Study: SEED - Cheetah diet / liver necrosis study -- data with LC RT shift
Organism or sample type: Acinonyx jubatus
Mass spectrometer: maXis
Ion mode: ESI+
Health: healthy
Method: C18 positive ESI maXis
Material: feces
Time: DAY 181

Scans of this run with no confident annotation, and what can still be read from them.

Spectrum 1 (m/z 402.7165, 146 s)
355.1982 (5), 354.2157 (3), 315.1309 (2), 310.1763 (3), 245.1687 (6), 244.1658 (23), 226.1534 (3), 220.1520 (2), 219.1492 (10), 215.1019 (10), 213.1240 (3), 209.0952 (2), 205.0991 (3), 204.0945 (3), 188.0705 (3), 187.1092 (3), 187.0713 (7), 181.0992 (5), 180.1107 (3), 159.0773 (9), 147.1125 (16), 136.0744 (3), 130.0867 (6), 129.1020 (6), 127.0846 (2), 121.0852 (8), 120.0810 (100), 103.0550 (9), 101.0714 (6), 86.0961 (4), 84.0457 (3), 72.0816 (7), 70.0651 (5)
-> By mass alone: 159.0773 C6H11N2O3+, 130.0867 C6H12NO2+, 120.0810 C8H10N+, 103.0550 C8H7+, 101.0714 C4H9N2O+. Formula: undetermined. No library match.

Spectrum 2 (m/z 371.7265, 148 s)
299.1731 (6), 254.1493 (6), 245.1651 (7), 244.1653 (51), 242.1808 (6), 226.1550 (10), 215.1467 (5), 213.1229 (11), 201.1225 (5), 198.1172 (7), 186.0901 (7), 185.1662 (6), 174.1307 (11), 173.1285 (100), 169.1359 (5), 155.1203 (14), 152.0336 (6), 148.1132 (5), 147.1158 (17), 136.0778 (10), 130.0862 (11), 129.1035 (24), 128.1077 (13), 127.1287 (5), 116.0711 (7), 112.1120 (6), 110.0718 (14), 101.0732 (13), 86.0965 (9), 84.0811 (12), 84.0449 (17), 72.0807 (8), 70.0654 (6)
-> By mass alone: 130.0862 C6H12NO2+, 128.1077 C7H14NO+, 116.0711 C5H10NO2+, 112.1120 C7H14N+, 110.0718 C5H8N3+, 86.0965 C5H12N+, 84.0811 C5H10N+, 84.0449 C4H6NO+, 72.0807 C4H10N+, 70.0654 C4H8N+. Formula: undetermined. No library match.

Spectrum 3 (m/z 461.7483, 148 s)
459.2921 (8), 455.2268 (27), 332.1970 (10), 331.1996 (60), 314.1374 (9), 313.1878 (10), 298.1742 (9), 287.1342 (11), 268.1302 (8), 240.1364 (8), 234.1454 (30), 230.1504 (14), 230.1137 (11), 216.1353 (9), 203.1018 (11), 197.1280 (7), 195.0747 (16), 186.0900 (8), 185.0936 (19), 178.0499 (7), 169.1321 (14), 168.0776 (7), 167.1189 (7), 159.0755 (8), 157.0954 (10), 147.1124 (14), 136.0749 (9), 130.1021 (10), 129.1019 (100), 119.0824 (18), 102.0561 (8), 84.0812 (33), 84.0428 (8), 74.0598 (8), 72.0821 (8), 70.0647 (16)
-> By mass alone: 168.0776 C7H10N3O2+, 84.0812 C5H10N+, 74.0598 C3H8NO+. Formula: undetermined. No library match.

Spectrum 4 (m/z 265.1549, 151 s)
174.0415 (6), 173.0804 (5), 168.0900 (5), 166.0876 (28, C9H12NO2+ (loss of C5H9NO)), 158.0741 (5), 136.0744 (9), 122.0720 (11, C8H10O+•), 121.0844 (12), 120.0802 (100, C8H10N+), 110.0691 (6), 107.0476 (7), 103.0550 (8, C8H7+), 86.0985 (8), 84.0802 (12, C5H10N+), 83.0608 (5, C4H7N2+), 72.0820 (56)
-> Tentatively 2-(5-aminopentanoylamino)-3-phenylpropanoic acid, NCCCCC(=O)NC(Cc1ccccc1)C(=O)O (C14H20N2O3, [M+H]+). Likely class: Carboxylic acids and derivatives. A better scan would help confirm this.
Structure candidates for C14H20N2O3 [M+H]+, most likely first: 2-(5-aminopentanoylamino)-3-phenylpropanoic acid, NCCCCC(=O)NC(Cc1ccccc1)C(=O)O (69%) | something else (31%)

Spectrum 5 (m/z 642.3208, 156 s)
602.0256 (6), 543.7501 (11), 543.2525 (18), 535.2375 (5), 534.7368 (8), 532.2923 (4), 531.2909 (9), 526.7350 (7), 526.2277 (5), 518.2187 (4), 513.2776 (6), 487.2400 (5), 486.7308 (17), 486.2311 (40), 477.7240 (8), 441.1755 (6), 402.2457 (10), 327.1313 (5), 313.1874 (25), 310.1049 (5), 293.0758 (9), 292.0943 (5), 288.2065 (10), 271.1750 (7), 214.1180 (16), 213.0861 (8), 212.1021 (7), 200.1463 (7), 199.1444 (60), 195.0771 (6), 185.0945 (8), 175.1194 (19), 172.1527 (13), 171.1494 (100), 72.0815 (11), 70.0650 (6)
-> By mass alone: 171.1494 C9H19N2O+, 72.0815 C4H10N+, 70.0650 C4H8N+. Formula: undetermined. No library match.

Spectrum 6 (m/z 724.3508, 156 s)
724.3488 (100, precursor), 706.3272 (8), 626.2896 (9), 625.2808 (33), 607.2742 (7, C27H39N6O10+), 561.2924 (4), 543.2761 (8), 525.2697 (10), 444.2076 (7, C17H34NO12+), 443.2326 (4, C25H33NO6+•), 442.2259 (11, C14H32N7O9+), 426.2034 (8, C23H28N3O5+), 424.2194 (4), 423.1906 (5), 414.2327 (7, C13H32N7O8+), 408.1825 (4), 405.1798 (3, C21H27NO7+•), 397.2049 (3, C13H29N6O8+), 382.1733 (4, C16H24N5O6+), 343.1642 (11), 341.1801 (6), 325.1492 (16, C13H25O9+), 311.1399 (4, C18H19N2O3+), 298.1436 (4, C18H20NO3+), 284.1618 (8), 283.1295 (4, C13H19N2O5+), 259.1425 (4), 242.1110 (13, C5H16N5O6+), 228.1003 (6, C10H10N7+), 224.1032 (8, C10H14N3O3+), 198.1331 (4), 197.1290 (15, C10H17N2O2+), 185.0931 (8, C8H13N2O3+), 182.0832 (4), 169.1339 (9, C9H17N2O+), 70.0662 (6, C4H8N+)
-> Likely formula C32H49N7O12 ([M+H]+, ion C32H50N7O12+).
Structure candidates for C32H49N7O12 [M+H]+, most likely first: CC(C)C(N)C(=O)N1CCCC1C(=O)NC(CO)C(=O)NCC(=O)NC(C(=O)NC(C(=O)NC(Cc1ccc(O)cc1)C(=O)O)C(C)O)C(C)O (in silico) (19%) | something else (81%)

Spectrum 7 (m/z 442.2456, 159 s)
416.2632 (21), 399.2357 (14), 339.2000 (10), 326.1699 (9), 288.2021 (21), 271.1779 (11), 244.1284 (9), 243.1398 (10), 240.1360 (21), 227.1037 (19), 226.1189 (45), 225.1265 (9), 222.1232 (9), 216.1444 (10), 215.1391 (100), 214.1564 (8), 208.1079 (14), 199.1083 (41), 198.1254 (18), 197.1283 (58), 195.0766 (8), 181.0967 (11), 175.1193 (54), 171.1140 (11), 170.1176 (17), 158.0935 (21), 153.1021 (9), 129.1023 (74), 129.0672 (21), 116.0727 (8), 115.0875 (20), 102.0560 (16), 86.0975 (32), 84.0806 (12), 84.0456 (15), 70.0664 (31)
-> By mass alone: 170.1176 C9H16NO2+, 129.1023 C6H13N2O+, 84.0806 C5H10N+. Formula candidates: C23H32N5O4+ 0.09. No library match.

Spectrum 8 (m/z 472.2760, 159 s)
355.2080 (2), 330.1155 (3), 286.1784 (5), 258.1429 (3), 226.1179 (3), 197.1306 (4), 189.1078 (4), 188.1102 (10), 187.1072 (100), 173.0922 (3), 160.1124 (4), 159.1134 (47, C7H15N2O2+), 143.1196 (4), 136.0734 (4), 130.0855 (4), 120.0826 (4), 72.0832 (5), 70.0659 (16, C4H8N+)
-> Ion formula probably C21H38N5O7+.

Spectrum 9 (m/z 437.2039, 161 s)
295.1500 (2), 294.1442 (6), 276.1322 (2), 232.1448 (4), 225.0784 (2), 224.0745 (10), 223.0715 (95, C10H11N2O4+), 196.0802 (12), 195.0766 (100, C9H11N2O3+), 179.0850 (3), 167.0805 (2), 166.0506 (5, C8H8NO3+), 161.0699 (4), 116.0702 (15, C5H10NO2+)
-> Ion formula probably C20H29N4O7+.

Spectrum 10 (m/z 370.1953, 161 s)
345.1302 (6), 316.1161 (6), 270.1191 (6), 266.1252 (10), 253.0943 (24), 249.1008 (7), 236.1206 (5), 235.1485 (5), 235.1187 (19, C10H19O6+), 235.0815 (9), 225.1008 (14), 211.1455 (5), 207.1217 (7), 207.0928 (8), 204.0856 (5, C6H15NNaO5+), 200.1398 (6, C9H18N3O2+), 195.0831 (5), 190.0972 (5, C10H12N3O+), 185.1618 (9), 169.0970 (5, C8H13N2O2+), 162.1027 (6, C9H12N3+), 155.0982 (5), 147.1120 (10), 136.0768 (100, C8H10NO+), 130.0835 (7), 129.1015 (11), 127.0885 (5), 120.0798 (10), 120.0502 (5), 119.0507 (24), 110.0711 (40, C5H8N3+), 91.0554 (22, C7H7+), 86.0969 (34, C5H12N+), 84.0819 (19, C5H10N+), 72.0814 (6, C4H10N+), 70.0655 (14, C4H8N+)
-> Ion formula probably C15H29N3NaO6+. This ion alone may not settle the call.

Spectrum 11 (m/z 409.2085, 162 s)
375.1562 (4), 333.1438 (5), 329.1458 (3), 295.1631 (4), 287.1420 (3), 259.1439 (3), 228.1342 (4), 220.0623 (6), 211.1078 (6, C10H15N2O3+), 201.1424 (9), 200.1396 (100, C9H18N3O2+), 184.1164 (5), 183.1120 (49), 182.1289 (3), 182.0820 (16, C9H12NO3+), 166.0865 (12, C9H12NO2+), 165.0550 (20, C9H9O3+), 162.0555 (3), 156.1207 (7), 155.1180 (59, C8H15N2O+), 147.0436 (3), 146.0599 (6, C9H8NO+), 142.1024 (3), 141.1024 (35, C7H13N2O+), 138.0918 (18, C8H12NO+), 136.0760 (31, C8H10NO+), 115.0496 (3), 113.1079 (3), 112.1134 (3), 110.0237 (7, C5H4NO2+), 99.0541 (3), 98.0248 (6, C4H4NO2+), 96.0821 (3), 87.0991 (3), 87.0556 (4, C3H7N2O+), 86.0968 (48, C5H12N+)
-> Tentatively Asn-Leu-Tyr, CC(C)CC(NC(=O)C(N)CC(N)=O)C(=O)NC(Cc1ccc(O)cc1)C(=O)O or a related isomer (C19H28N4O6, [M+H]+).
Structure candidates for C19H28N4O6 [M+H]+, most likely first: Asn-Leu-Tyr, CC(C)CC(NC(=O)C(N)CC(N)=O)C(=O)NC(Cc1ccc(O)cc1)C(=O)O (42%) | Asn-Ile-Tyr, CCC(C)C(NC(=O)C(N)CC(N)=O)C(=O)NC(Cc1ccc(O)cc1)C(=O)O (10%) | something else (48%)

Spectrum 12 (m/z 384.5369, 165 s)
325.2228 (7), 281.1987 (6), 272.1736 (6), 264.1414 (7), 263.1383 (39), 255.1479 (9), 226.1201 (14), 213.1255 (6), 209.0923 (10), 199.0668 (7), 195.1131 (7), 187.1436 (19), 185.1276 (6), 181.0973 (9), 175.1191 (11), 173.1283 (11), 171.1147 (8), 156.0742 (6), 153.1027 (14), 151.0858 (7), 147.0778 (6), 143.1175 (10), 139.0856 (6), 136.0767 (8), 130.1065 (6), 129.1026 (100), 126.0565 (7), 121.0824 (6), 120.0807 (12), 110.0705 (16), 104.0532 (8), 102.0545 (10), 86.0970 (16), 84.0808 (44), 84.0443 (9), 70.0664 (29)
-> By mass alone: 153.1027 C8H13N2O+, 129.1026 C6H13N2O+, 120.0807 C8H10N+, 86.0970 C5H12N+, 84.0808 C5H10N+, 84.0443 C4H6NO+. Formula: undetermined. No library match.

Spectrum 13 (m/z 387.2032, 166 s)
315.2010 (11), 307.2075 (6), 272.1690 (10), 265.1379 (7), 264.1426 (9), 263.1406 (24, C14H19N2O3+), 255.1471 (14, C13H21NO4+•), 242.1459 (6), 230.1504 (10, C10H20N3O3+), 226.1557 (7, C11H20N3O2+), 226.1186 (14, C10H16N3O3+), 216.1299 (6), 212.1361 (6), 212.1007 (6), 209.0904 (9), 201.1216 (6), 199.0881 (6), 189.0891 (6), 187.1447 (13, C9H19N2O2+), 175.1208 (10), 171.1142 (9), 169.1346 (8, C9H17N2O+), 153.1033 (14, C8H13N2O+), 147.1133 (8, C6H15N2O2+), 143.1188 (7, C7H15N2O+), 140.0776 (9), 130.1079 (11), 129.1030 (100, C6H13N2O+), 120.0805 (19, C8H10N+), 110.0711 (21, C5H8N3+), 104.0543 (7), 102.0546 (13, C4H8NO2+), 86.0965 (20, C5H12N+), 85.0858 (6), 84.0811 (45, C5H10N+), 70.0654 (23, C4H8N+)
-> Ion formula probably C20H27N4O4+.

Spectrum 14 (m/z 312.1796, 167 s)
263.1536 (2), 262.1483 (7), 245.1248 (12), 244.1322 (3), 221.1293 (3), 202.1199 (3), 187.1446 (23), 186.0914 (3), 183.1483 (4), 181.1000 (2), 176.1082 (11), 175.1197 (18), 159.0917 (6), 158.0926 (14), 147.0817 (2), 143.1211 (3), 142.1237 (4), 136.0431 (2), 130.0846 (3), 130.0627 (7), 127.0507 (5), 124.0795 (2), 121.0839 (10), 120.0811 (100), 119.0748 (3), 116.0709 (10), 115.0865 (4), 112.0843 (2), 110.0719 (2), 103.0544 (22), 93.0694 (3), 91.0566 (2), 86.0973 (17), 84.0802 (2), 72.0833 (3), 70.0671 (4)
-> By mass alone: 159.0917 C10H11N2+, 120.0811 C8H10N+, 116.0709 C5H10NO2+, 103.0544 C8H7+. Formula: undetermined. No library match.

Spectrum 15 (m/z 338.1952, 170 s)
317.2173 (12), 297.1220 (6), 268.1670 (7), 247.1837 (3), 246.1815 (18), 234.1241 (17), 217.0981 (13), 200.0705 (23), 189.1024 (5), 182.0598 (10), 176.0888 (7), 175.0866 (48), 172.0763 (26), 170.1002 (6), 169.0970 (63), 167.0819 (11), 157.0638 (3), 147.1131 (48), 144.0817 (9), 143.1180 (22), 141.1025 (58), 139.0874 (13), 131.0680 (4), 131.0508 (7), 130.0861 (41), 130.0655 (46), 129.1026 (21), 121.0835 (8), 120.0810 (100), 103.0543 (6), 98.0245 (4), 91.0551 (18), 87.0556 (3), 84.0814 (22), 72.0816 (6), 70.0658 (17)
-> By mass alone: 147.1131 C6H15N2O2+, 144.0817 C10H10N+, 143.1180 C7H15N2O+, 141.1025 C7H13N2O+, 139.0874 C7H11N2O+, 130.0861 C6H12NO2+, 130.0655 C9H8N+, 129.1026 C6H13N2O+, 120.0810 C8H10N+, 103.0543 C8H7+, 84.0814 C5H10N+, 70.0658 C4H8N+. Formula: undetermined. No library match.

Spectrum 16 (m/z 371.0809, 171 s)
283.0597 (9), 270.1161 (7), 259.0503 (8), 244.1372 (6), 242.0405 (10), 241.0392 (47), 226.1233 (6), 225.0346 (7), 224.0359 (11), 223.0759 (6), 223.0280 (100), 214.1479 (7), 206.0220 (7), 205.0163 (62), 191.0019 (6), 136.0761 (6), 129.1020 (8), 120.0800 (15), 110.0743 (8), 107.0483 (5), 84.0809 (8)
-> Reads as metal adduct ion. A better scan would help confirm this.
